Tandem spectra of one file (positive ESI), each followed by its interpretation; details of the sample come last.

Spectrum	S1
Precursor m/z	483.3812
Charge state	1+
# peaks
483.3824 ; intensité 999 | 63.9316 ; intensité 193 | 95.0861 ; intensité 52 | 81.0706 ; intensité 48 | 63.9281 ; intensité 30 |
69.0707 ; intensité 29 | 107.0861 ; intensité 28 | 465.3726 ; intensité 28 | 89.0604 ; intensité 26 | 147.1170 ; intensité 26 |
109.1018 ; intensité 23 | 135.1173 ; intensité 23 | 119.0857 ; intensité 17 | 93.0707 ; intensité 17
Low-mass fragments fit 147.1170 C11H15+, 119.0857 C9H11+, 109.1018 C8H13+, 107.0861 C8H11+, 95.0861 C7H11+, 93.0707 C7H9+, 89.0604 C4H9O2+, 81.0706 C6H9+, 69.0707 C5H9+. Retention time: 7.5 min.

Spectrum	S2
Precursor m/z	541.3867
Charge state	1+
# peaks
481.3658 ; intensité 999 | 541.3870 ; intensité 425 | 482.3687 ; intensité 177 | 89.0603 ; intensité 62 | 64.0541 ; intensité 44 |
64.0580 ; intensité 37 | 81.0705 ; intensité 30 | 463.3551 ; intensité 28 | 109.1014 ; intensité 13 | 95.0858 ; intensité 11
Low-mass fragments fit 89.0603 C4H9O2+. Retention time: 7.5 min.

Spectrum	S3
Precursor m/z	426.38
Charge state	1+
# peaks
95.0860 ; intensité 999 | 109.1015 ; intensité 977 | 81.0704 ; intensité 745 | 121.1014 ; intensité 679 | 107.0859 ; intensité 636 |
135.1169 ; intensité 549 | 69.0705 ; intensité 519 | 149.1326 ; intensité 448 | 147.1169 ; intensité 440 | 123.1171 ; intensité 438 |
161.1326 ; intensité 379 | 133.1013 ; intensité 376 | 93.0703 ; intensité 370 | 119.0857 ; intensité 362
Low-mass fragments fit 161.1326 C12H17+, 149.1326 C11H17+, 147.1169 C11H15+, 123.1171 C9H15+, 119.0857 C9H11+, 109.1015 C8H13+, 107.0859 C8H11+, 95.0860 C7H11+, 93.0703 C7H9+, 81.0704 C6H9+, 69.0705 C5H9+. Retention time: 7.5 min.

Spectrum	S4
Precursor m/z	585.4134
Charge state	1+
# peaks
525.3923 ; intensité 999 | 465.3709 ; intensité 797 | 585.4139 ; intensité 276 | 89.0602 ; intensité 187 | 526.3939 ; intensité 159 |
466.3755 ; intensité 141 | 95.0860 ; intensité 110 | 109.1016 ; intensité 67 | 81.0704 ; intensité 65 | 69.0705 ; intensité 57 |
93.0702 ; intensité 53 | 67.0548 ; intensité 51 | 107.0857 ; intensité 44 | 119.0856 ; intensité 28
Low-mass fragments fit 109.1016 C8H13+, 95.0860 C7H11+, 93.0702 C7H9+, 89.0602 C4H9O2+, 81.0704 C6H9+, 69.0705 C5H9+, 67.0548 C5H7+. Retention time: 7.5 min.

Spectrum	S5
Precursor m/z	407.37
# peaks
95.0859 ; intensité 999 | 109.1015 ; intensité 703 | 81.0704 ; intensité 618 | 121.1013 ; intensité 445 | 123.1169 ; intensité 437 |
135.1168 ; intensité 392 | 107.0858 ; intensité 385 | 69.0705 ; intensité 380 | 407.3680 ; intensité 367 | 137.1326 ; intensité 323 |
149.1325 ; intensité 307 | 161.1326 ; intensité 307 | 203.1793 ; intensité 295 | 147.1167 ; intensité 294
Low-mass fragments fit 161.1326 C12H17+, 149.1325 C11H17+, 147.1167 C11H15+, 137.1326 C10H17+, 123.1169 C9H15+, 109.1015 C8H13+, 107.0858 C8H11+, 95.0859 C7H11+, 81.0704 C6H9+, 69.0705 C5H9+. Retention time: 7.5 min.

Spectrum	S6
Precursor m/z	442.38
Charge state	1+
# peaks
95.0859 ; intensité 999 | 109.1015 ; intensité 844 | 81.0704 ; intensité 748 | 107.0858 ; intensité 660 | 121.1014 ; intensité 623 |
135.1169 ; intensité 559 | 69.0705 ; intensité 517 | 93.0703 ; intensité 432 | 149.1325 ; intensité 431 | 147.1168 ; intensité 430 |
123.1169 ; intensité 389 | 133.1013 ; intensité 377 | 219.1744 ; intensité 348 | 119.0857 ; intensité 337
Low-mass fragments fit 149.1325 C11H17+, 147.1168 C11H15+, 123.1169 C9H15+, 119.0857 C9H11+, 109.1015 C8H13+, 107.0858 C8H11+, 95.0859 C7H11+, 93.0703 C7H9+, 81.0704 C6H9+, 69.0705 C5H9+. Retention time: 7.5 min.

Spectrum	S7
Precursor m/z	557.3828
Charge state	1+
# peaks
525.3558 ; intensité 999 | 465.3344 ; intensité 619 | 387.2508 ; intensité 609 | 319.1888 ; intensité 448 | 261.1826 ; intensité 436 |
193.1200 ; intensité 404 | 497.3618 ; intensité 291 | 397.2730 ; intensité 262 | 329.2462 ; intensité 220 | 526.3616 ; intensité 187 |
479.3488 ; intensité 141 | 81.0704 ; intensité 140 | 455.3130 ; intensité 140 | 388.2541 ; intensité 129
Low-mass fragments fit 81.0704 C6H9+. Retention time: 7.5 min.

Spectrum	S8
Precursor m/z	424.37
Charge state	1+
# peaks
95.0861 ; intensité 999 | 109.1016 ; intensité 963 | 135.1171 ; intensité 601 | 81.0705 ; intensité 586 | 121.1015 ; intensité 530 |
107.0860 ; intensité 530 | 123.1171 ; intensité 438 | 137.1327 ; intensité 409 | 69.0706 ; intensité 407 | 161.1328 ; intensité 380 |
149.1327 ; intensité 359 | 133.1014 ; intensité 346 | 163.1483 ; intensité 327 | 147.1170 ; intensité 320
Low-mass fragments fit 163.1483 C12H19+, 161.1328 C12H17+, 149.1327 C11H17+, 147.1170 C11H15+, 137.1327 C10H17+, 123.1171 C9H15+, 109.1016 C8H13+, 107.0860 C8H11+, 95.0861 C7H11+, 81.0705 C6H9+, 69.0706 C5H9+. Retention time: 7.6 min.

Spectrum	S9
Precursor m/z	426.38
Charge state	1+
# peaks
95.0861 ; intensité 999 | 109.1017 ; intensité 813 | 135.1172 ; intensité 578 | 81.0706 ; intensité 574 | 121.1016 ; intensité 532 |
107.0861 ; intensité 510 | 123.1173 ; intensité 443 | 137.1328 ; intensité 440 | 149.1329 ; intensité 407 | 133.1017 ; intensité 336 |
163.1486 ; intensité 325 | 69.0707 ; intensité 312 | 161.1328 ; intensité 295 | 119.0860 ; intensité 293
Low-mass fragments fit 163.1486 C12H19+, 161.1328 C12H17+, 149.1329 C11H17+, 137.1328 C10H17+, 123.1173 C9H15+, 119.0860 C9H11+, 109.1017 C8H13+, 107.0861 C8H11+, 95.0861 C7H11+, 81.0706 C6H9+. Retention time: 7.6 min.

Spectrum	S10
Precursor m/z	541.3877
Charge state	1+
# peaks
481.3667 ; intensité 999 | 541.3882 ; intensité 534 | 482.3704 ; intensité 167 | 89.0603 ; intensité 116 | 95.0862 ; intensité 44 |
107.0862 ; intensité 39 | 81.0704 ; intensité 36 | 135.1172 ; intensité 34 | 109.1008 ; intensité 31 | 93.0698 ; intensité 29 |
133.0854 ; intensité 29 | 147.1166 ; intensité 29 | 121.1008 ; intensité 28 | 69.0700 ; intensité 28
Low-mass fragments fit 89.0603 C4H9O2+. Retention time: 7.6 min.

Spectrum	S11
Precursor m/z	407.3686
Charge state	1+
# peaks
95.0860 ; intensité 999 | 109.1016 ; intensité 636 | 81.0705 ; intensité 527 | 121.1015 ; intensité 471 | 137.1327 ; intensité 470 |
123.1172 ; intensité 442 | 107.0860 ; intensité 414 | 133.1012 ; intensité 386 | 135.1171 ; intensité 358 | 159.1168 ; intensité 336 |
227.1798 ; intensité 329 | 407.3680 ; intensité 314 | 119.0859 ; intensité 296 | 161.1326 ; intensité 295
Low-mass fragments fit 161.1326 C12H17+, 159.1168 C12H15+, 137.1327 C10H17+, 123.1172 C9H15+, 119.0859 C9H11+, 109.1016 C8H13+, 107.0860 C8H11+, 95.0860 C7H11+, 81.0705 C6H9+. Retention time: 7.6 min.

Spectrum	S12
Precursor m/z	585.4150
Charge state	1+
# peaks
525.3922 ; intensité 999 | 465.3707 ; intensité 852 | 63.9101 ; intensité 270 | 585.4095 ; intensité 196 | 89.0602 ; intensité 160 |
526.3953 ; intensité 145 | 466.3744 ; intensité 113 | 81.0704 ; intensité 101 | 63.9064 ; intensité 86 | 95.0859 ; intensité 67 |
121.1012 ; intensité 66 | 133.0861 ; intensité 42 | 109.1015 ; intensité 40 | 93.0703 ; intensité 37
Low-mass fragments fit 95.0859 C7H11+, 89.0602 C4H9O2+, 81.0704 C6H9+. Retention time: 7.6 min.

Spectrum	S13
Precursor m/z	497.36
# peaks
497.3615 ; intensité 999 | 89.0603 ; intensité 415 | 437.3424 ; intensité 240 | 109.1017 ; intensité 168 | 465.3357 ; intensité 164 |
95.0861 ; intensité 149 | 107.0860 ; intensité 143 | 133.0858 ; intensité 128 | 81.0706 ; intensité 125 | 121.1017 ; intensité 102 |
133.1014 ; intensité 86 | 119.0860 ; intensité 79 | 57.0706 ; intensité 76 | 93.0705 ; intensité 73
Low-mass fragments fit 119.0860 C9H11+, 109.1017 C8H13+, 107.0860 C8H11+, 95.0861 C7H11+, 93.0705 C7H9+, 89.0603 C4H9O2+, 81.0706 C6H9+, 57.0706 C4H9+. Retention time: 7.6 min.

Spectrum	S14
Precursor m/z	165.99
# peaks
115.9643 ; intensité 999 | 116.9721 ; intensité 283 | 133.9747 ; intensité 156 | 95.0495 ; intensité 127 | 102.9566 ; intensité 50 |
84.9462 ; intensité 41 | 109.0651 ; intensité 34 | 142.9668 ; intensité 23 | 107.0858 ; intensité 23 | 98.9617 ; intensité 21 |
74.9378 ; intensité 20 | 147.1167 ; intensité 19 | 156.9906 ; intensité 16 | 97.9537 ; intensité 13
Likely inorganic or metal-containing ion. Estimated probability 0.80. Retention time: 7.6 min.

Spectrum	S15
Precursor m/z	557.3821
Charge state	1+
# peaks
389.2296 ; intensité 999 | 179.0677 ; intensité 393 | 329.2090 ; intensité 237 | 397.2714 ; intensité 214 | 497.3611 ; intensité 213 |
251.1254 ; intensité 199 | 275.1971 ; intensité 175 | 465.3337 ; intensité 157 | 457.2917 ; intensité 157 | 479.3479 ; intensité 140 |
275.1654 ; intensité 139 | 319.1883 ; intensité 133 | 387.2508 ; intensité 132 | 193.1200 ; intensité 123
Unassigned. Retention time: 7.6 min.

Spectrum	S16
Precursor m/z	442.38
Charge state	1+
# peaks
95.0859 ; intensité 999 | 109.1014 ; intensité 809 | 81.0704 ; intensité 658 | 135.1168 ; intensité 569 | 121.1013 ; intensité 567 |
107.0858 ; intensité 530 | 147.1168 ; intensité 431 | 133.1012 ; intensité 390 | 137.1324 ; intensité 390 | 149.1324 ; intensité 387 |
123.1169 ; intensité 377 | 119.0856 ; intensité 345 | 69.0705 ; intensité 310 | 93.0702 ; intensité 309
Low-mass fragments fit 149.1324 C11H17+, 147.1168 C11H15+, 137.1324 C10H17+, 123.1169 C9H15+, 119.0856 C9H11+, 109.1014 C8H13+, 107.0858 C8H11+, 95.0859 C7H11+, 93.0702 C7H9+, 81.0704 C6H9+, 69.0705 C5H9+. Retention time: 7.6 min.

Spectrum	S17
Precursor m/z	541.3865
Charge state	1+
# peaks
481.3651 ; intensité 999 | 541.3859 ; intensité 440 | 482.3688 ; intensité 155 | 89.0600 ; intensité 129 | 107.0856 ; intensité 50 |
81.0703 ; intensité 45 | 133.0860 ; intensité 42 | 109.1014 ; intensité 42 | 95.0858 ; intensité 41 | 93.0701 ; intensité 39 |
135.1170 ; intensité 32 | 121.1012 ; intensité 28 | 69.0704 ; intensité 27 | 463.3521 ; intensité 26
Low-mass fragments fit 89.0600 C4H9O2+. Retention time: 7.6 min.

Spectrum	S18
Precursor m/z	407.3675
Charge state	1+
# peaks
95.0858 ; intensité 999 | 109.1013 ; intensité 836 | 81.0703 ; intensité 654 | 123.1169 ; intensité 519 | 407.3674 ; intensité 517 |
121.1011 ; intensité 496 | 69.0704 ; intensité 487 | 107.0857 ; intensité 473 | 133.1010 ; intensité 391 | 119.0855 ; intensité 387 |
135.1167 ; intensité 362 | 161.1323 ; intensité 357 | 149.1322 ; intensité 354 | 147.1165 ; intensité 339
Low-mass fragments fit 161.1323 C12H17+, 149.1322 C11H17+, 147.1165 C11H15+, 123.1169 C9H15+, 119.0855 C9H11+, 109.1013 C8H13+, 107.0857 C8H11+, 95.0858 C7H11+, 81.0703 C6H9+, 69.0704 C5H9+. Retention time: 7.6 min.

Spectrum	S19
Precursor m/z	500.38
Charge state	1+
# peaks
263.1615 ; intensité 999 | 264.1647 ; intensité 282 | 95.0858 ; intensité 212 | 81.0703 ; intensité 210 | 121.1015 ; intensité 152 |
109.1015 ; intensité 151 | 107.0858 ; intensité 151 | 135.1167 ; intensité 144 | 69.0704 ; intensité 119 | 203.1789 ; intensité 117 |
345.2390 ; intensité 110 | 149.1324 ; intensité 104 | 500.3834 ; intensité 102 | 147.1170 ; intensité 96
Best ion formula, uncertain: C32H51O4+. What was isolated is the M+1 isotope of that ion. Retention time: 7.6 min.

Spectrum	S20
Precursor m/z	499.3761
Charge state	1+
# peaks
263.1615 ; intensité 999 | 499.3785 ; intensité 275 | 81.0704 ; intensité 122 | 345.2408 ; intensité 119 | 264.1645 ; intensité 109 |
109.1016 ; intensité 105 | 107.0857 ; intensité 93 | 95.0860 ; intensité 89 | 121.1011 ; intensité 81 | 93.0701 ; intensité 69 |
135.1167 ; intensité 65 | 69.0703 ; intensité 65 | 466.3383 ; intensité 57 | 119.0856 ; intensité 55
Low-mass fragments fit 119.0856 C9H11+, 109.1016 C8H13+, 107.0857 C8H11+, 95.0860 C7H11+, 93.0701 C7H9+, 81.0704 C6H9+, 69.0703 C5H9+. Retention time: 7.6 min.

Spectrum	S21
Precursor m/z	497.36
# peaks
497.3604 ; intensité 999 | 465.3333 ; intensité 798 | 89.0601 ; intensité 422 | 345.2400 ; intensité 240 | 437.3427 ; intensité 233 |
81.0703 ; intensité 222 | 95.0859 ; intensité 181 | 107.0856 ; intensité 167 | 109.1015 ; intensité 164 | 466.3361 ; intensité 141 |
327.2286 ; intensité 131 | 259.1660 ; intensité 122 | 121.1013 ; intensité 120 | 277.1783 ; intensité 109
Low-mass fragments fit 109.1015 C8H13+, 107.0856 C8H11+, 95.0859 C7H11+, 89.0601 C4H9O2+, 81.0703 C6H9+. Retention time: 7.6 min.

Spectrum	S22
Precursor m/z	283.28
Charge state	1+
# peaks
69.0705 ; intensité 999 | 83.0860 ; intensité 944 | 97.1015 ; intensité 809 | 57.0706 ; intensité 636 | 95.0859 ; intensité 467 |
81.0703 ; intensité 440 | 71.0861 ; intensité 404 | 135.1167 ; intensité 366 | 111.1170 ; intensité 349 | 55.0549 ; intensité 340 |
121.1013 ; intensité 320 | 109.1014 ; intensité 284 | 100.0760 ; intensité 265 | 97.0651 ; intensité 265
Low-mass fragments fit 83.0860 C6H11+, 81.0703 C6H9+, 71.0861 C5H11+, 69.0705 C5H9+, 57.0706 C4H9+, 55.0549 C4H7+. Retention time: 7.6 min.

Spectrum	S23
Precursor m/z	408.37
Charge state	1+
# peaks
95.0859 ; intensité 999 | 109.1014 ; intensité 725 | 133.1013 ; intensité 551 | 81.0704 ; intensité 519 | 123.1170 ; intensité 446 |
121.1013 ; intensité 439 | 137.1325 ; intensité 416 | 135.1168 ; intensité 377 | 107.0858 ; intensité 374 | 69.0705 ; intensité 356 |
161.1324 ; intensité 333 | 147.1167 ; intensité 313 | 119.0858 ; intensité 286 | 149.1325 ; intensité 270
Best ion formula, uncertain: C30H47+. What was isolated is the M+1 isotope of that ion. Estimated probability 0.81. Retention time: 7.6 min.

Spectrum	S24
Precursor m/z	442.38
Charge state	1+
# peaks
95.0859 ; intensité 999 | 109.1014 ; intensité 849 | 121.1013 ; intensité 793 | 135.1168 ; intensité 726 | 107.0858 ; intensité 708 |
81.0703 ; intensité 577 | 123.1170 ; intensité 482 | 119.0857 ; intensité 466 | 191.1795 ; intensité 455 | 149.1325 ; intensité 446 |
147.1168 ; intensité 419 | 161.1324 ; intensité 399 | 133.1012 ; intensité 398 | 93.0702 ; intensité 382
Low-mass fragments fit 161.1324 C12H17+, 149.1325 C11H17+, 147.1168 C11H15+, 123.1170 C9H15+, 119.0857 C9H11+, 109.1014 C8H13+, 107.0858 C8H11+, 95.0859 C7H11+, 93.0702 C7H9+, 81.0703 C6H9+. Retention time: 7.6 min.

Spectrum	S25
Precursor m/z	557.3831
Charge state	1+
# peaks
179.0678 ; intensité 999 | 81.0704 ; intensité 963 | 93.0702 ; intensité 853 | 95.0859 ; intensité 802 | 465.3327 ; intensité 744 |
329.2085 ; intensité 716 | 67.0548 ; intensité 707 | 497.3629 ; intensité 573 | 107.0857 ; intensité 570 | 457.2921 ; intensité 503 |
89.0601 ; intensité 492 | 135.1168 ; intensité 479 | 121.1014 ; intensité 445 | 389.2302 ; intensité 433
Low-mass fragments fit 107.0857 C8H11+, 95.0859 C7H11+, 93.0702 C7H9+, 89.0601 C4H9O2+, 81.0704 C6H9+, 67.0548 C5H7+. Retention time: 7.7 min.

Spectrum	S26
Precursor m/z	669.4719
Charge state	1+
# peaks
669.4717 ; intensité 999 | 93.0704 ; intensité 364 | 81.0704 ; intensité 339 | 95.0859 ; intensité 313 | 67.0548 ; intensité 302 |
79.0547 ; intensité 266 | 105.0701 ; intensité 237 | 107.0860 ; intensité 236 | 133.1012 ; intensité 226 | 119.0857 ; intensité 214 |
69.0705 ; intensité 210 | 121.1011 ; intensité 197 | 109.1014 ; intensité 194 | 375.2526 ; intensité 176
Low-mass fragments fit 119.0857 C9H11+, 109.1014 C8H13+, 107.0860 C8H11+, 105.0701 C8H9+, 95.0859 C7H11+, 93.0704 C7H9+, 81.0704 C6H9+, 79.0547 C6H7+, 69.0705 C5H9+, 67.0548 C5H7+. Retention time: 7.7 min.

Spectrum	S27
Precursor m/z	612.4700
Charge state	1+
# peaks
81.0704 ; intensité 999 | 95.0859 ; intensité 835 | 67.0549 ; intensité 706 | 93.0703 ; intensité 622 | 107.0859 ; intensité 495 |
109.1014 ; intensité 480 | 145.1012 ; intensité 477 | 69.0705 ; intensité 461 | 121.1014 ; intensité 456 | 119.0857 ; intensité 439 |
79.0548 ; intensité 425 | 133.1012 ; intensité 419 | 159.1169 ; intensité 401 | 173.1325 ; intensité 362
Composition C39H63O5+; not identified further. What was isolated is the M+1 isotope of that ion. Estimated probability 0.95. Retention time: 7.7 min.

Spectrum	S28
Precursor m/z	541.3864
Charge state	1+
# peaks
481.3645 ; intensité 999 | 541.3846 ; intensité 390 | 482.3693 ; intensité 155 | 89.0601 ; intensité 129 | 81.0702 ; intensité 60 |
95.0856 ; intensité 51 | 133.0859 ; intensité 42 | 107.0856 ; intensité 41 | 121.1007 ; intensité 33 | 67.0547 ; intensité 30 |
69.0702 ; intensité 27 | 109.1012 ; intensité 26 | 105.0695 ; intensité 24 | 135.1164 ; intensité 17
Low-mass fragments fit 95.0856 C7H11+, 89.0601 C4H9O2+, 81.0702 C6H9+. Retention time: 7.7 min.

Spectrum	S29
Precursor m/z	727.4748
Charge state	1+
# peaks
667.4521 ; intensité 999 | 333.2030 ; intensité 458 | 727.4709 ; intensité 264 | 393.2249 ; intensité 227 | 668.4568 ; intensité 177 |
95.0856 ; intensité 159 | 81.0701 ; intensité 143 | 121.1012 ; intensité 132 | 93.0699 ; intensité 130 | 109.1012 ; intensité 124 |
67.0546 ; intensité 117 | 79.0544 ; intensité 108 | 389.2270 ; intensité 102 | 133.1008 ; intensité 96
Low-mass fragments fit 109.1012 C8H13+, 95.0856 C7H11+, 93.0699 C7H9+, 81.0701 C6H9+, 79.0544 C6H7+, 67.0546 C5H7+. Retention time: 7.7 min.

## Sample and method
Sample origin: Euphorbiaceae
Acquired on: Q-Exactive Plus
Preparation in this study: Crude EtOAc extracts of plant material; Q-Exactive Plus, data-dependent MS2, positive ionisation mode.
Extract: ethyl acetate
Material: plant crude extract
Setting: New Caledonia
Method: Q-Exactive Plus, ddMS2, positive mode
Title: New Caledonian Euphorbiaceae part1
